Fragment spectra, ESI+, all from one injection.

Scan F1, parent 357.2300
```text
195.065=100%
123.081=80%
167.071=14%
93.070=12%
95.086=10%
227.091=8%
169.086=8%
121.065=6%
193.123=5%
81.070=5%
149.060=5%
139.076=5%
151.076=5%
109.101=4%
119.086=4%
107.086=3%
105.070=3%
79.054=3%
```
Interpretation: Fragments with one fitting formula: 139.076 C8H11O2+, 123.081 C8H11O+, 121.065 C8H9O+, 95.086 C7H11+, 93.070 C7H9+, 81.070 C6H9+. No confident formula. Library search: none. tR 10.7 min.

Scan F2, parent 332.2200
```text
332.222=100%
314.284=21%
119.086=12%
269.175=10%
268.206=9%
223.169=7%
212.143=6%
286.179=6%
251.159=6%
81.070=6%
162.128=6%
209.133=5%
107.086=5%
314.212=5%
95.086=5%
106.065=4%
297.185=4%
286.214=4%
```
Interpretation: Tentative composition C20H30NO3+. tR 10.2 min.
Assigned peaks: 332.222 = precursor; 314.212 = C20H28NO2+ loss of H2O; 297.185 = C20H25O2+ loss of H2O + NH3; 268.206 = C19H26N+ loss of CH2O2 + H2O; 223.169 = C14H23O2+; 212.143 = C15H18N+; 162.128 = C11H16N+; 119.086 = C9H11+; 107.086 = C8H11+; 106.065 = C7H8N+; 95.086 = C7H11+; 81.070 = C6H9+

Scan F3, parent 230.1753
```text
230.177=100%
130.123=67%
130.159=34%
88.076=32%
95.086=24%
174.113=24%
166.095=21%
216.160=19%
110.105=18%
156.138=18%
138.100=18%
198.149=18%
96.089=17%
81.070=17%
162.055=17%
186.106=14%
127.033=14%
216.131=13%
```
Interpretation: Likely formula C12H23NO3 ([M+H]+, ion C12H24NO3+). tR 9.2 min.
Chance of each structure for C12H23NO3 [M+H]+: Icaridin, CCC(C)OC(=O)N1CCCCC1CCO (32%); other (68%)
Assigned peaks: 230.177 = precursor; 216.160 = C11H22NO3+ loss of CH2; 198.149 = C11H20NO2+ loss of CH4O; 174.113 = C8H16NO3+ loss of C4H8; 156.138 = C9H18NO+ loss of C3H6O2; 130.159 = C8H20N+; 130.123 = C7H16NO+; 95.086 = C7H11+; 88.076 = C4H10NO+; 81.070 = C6H9+

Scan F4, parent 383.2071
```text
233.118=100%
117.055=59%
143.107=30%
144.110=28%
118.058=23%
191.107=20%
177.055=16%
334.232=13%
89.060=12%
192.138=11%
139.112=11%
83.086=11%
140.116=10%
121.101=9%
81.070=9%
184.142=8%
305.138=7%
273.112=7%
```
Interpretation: Tentative composition C20H31O7+. This ion alone may not settle the call. tR 8.0 min.
Assigned peaks: 305.138 = C17H21O5+ loss of C3H10O2; 233.118 = C14H17O3+; 191.107 = C12H15O2+; 177.055 = C10H9O3+; 143.107 = C8H15O2+; 139.112 = C9H15O+; 121.101 = C9H13+; 117.055 = C5H9O3+; 89.060 = C4H9O2+; 83.086 = C6H11+; 81.070 = C6H9+

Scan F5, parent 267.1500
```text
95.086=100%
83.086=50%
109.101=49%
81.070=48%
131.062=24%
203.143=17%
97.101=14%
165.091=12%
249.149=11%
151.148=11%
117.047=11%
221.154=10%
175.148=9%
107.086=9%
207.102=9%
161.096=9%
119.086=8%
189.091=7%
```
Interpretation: Fragments with one fitting formula: 151.148 C11H19+, 119.086 C9H11+, 109.101 C8H13+, 107.086 C8H11+, 97.101 C7H13+, 95.086 C7H11+, 83.086 C6H11+, 81.070 C6H9+. Candidate ion formulas, none certain: C17H19N2O+ (71% of fragment height). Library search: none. tR 5.8 min.

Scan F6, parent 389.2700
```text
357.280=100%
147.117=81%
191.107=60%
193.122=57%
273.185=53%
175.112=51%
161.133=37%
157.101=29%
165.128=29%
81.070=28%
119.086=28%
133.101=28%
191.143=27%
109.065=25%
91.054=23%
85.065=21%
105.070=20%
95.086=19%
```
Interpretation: The ion is C24H37O4+. A better scan would help confirm this. tR 11.4 min.
Assigned peaks: 273.185 = C18H25O2+; 193.122 = C12H17O2+; 191.143 = C13H19O+; 191.107 = C12H15O2+; 175.112 = C12H15O+; 165.128 = C11H17O+; 161.133 = C12H17+; 157.101 = C12H13+; 147.117 = C11H15+; 133.101 = C10H13+; 119.086 = C9H11+; 109.065 = C7H9O+; 105.070 = C8H9+; 95.086 = C7H11+; 91.054 = C7H7+; 85.065 = C5H9O+; 81.070 = C6H9+

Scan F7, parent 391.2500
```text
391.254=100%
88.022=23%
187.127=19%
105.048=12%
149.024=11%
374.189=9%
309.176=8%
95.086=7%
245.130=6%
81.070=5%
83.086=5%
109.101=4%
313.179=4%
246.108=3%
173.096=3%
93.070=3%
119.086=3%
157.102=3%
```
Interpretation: Fragments with one fitting formula: 157.102 C12H13+, 119.086 C9H11+, 109.101 C8H13+, 95.086 C7H11+, 93.070 C7H9+, 83.086 C6H11+, 81.070 C6H9+. No confident formula. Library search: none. tR 9.2 min.

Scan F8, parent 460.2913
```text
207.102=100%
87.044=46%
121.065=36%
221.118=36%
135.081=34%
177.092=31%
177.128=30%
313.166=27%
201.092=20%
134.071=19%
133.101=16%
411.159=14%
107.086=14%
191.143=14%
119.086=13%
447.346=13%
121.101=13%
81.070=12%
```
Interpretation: Likely formula C23H38O8 ([M+NH4]+, ion C23H42NO8+). tR 9.0 min.
Assigned peaks: 313.166 = C16H25O6+; 221.118 = C13H17O3+; 207.102 = C12H15O3+; 201.092 = C13H13O2+; 191.143 = C13H19O+; 177.128 = C12H17O+; 177.092 = C11H13O2+; 135.081 = C9H11O+; 133.101 = C10H13+; 121.101 = C9H13+; 121.065 = C8H9O+; 119.086 = C9H11+; 107.086 = C8H11+; 87.044 = C4H7O2+; 81.070 = C6H9+

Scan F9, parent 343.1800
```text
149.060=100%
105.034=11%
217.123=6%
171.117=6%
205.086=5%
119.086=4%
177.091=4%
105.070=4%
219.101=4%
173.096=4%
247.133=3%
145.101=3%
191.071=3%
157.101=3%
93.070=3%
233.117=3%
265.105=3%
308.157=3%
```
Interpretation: Fragments with one fitting formula: 171.117 C13H15+. Candidate ion formulas, none certain: C15H27N4O3S+ (85% of fragment height). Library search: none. tR 6.5 min.

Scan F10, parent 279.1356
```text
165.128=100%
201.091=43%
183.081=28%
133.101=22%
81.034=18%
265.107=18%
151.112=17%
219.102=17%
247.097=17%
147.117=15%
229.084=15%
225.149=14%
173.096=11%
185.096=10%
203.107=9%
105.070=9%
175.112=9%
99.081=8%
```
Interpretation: Tentative composition C17H20NaO2+. This ion alone may not settle the call. tR 9.5 min.
Assigned peaks: 203.107 = C13H15O2+ loss of C4H5Na; 201.091 = C13H13O2+ loss of C4H7Na; 185.096 = C13H13O+ loss of C4H7NaO; 183.081 = C13H11O+ loss of C4H9NaO; 175.112 = C12H15O+; 173.096 = C12H13O+; 165.128 = C11H17O+; 151.112 = C10H15O+; 147.117 = C11H15+; 133.101 = C10H13+; 105.070 = C8H9+; 99.081 = C6H11O+; 81.034 = C5H5O+

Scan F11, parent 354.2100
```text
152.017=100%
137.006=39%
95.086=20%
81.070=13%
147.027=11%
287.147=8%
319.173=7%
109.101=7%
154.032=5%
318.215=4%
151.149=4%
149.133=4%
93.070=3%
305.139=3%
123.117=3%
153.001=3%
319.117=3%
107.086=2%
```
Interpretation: Tentative composition C19H32NO3S+. tR 8.8 min.
Assigned peaks: 319.173 = C19H27O2S+ loss of H2O + NH3; 287.147 = C18H23OS+ loss of CH9NO2; 154.032 = C7H8NOS+; 152.017 = C7H6NOS+; 147.027 = C9H7S+; 137.006 = C7H5OS+; 109.101 = C8H13+; 95.086 = C7H11+; 81.070 = C6H9+

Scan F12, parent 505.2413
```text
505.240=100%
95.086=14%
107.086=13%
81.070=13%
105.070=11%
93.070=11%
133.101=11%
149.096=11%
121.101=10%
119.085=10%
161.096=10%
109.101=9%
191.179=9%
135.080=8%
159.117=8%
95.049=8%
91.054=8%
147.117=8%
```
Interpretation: Likely formula C25H38O9 ([M+Na]+, ion C25H38NaO9+). This ion alone may not settle the call. tR 10.0 min.
Assigned peaks: 505.240 = precursor; 191.179 = C14H23+; 161.096 = C11H13O+; 159.117 = C12H15+; 149.096 = C10H13O+; 147.117 = C11H15+; 135.080 = C9H11O+; 133.101 = C10H13+; 121.101 = C9H13+; 119.085 = C9H11+; 109.101 = C8H13+; 107.086 = C8H11+; 105.070 = C8H9+; 95.086 = C7H11+; 95.049 = C6H7O+; 93.070 = C7H9+; 91.054 = C7H7+; 81.070 = C6H9+

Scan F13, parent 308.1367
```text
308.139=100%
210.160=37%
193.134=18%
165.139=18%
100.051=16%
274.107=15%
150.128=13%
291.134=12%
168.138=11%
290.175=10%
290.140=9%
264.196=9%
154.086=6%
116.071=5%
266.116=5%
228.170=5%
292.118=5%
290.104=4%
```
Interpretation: Mass differences fit HPO3 to 228.170, H3PO4 to 210.160. Fragments with one fitting formula: 168.138 C10H18NO+, 165.139 C10H17N2+, 154.086 C8H12NO2+, 150.128 C10H16N+, 116.071 C5H10NO2+, 100.051 C3H6N3O+. Candidate ion formulas, none certain: C11H23N3O5P+ (79% of fragment height). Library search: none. tR 3.4 min.

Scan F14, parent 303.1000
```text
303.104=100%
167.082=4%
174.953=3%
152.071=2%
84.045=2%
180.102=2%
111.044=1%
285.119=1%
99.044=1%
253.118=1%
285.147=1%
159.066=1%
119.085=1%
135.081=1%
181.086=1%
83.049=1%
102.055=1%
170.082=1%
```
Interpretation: Fragments with one fitting formula: 167.082 C8H11N2O2+, 159.066 C7H11O4+, 152.071 C8H10NO2+, 135.081 C9H11O+, 119.085 C9H11+, 111.044 C6H7O2+, 102.055 C4H8NO2+, 99.044 C5H7O2+, 84.045 C4H6NO+, 83.049 C5H7O+. Possible markers: 84.045 (glutamate or glutamine fragment). No confident formula. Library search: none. tR 1.8 min.

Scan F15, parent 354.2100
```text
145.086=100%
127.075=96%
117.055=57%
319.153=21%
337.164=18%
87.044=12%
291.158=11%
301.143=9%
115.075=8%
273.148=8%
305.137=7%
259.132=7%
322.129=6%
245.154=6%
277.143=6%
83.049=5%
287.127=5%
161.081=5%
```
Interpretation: Fragments with one fitting formula: 145.086 C7H13O3+, 127.075 C7H11O2+, 117.055 C5H9O3+, 115.075 C6H11O2+, 87.044 C4H7O2+, 83.049 C5H7O+. Candidate ion formulas, none certain: C19H32NO3S+ (51% of fragment height). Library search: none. tR 6.8 min.

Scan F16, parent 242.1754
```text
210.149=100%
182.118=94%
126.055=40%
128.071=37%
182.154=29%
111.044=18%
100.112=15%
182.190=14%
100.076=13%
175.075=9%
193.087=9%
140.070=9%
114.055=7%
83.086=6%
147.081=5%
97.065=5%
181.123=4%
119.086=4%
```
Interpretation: The ion is C13H24NO3+. A better scan would help confirm this. tR 7.0 min.
Assigned peaks: 210.149 = C12H20NO2+ loss of CH4O; 182.154 = C11H20NO+ loss of C2H4O2; 182.118 = C10H16NO2+ loss of C3H8O; 181.123 = C11H17O2+ loss of C2H7NO; 147.081 = C10H11O+ loss of C3H13NO2; 140.070 = C7H10NO2+; 128.071 = C6H10NO2+; 126.055 = C6H8NO2+; 119.086 = C9H11+; 114.055 = C5H8NO2+; 111.044 = C6H7O2+; 100.112 = C6H14N+; 100.076 = C5H10NO+; 97.065 = C6H9O+; 83.086 = C6H11+

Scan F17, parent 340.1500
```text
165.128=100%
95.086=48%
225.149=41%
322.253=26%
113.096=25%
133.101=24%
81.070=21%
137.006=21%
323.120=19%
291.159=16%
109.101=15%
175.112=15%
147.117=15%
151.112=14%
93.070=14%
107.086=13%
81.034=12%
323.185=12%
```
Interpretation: Tentative composition C15H22N3O6+. The call may need more than this one scan. tR 9.6 min.
Assigned peaks: 225.149 = C13H21O3+; 175.112 = C12H15O+; 165.128 = C11H17O+; 151.112 = C10H15O+; 147.117 = C11H15+; 133.101 = C10H13+; 113.096 = C7H13O+; 109.101 = C8H13+; 107.086 = C8H11+; 95.086 = C7H11+; 93.070 = C7H9+; 81.070 = C6H9+; 81.034 = C5H5O+

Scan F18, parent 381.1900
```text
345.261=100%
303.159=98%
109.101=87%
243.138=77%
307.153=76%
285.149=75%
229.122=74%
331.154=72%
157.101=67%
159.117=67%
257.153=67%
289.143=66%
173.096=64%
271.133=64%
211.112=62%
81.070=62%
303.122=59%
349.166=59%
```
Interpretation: Likely formula C20H28O7 ([M+H]+, ion C20H29O7+). A better scan would help confirm this. tR 7.8 min.
Assigned peaks: 331.154 = C19H23O5+ loss of CH6O2; 303.159 = C18H23O4+ loss of C2H6O3; 303.122 = C17H19O5+ loss of C3H10O2; 289.143 = C17H21O4+ loss of C3H8O3; 285.149 = C18H21O3+ loss of C2H8O4; 271.133 = C17H19O3+; 257.153 = C17H21O2+; 243.138 = C16H19O2+; 229.122 = C15H17O2+; 173.096 = C12H13O+; 159.117 = C12H15+; 157.101 = C12H13+; 109.101 = C8H13+; 81.070 = C6H9+

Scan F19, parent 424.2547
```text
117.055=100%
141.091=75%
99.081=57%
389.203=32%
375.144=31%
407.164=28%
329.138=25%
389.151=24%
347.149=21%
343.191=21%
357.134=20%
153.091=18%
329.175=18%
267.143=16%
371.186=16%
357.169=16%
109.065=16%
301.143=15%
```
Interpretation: Tentative composition C19H38NO9+. tR 7.8 min.

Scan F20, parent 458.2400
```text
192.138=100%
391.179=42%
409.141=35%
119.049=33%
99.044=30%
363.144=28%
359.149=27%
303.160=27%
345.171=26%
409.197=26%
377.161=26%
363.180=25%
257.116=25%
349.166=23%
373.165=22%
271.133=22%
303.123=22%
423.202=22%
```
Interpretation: Tentative composition C22H36NO9+. A better scan would help confirm this. tR 7.8 min.
Assigned peaks: 423.202 = C22H31O8+ loss of H2O + NH3; 377.161 = C20H25O7+ loss of C2H11NO2; 373.165 = C21H25O6+ loss of CH11NO3; 363.180 = C20H27O6+ loss of C2H9NO3; 363.144 = C19H23O7+ loss of C3H13NO2; 359.149 = C20H23O6+ loss of C2H13NO3; 349.166 = C19H25O6+; 192.138 = C12H18NO+; 119.049 = C8H7O+; 99.044 = C5H7O2+

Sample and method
Source given for the study: environmental samples
Acquired on: Q Exactive
Material: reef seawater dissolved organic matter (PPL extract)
Setting: coral reef, Moorea
Extract: solid-phase extraction (PPL)
Title: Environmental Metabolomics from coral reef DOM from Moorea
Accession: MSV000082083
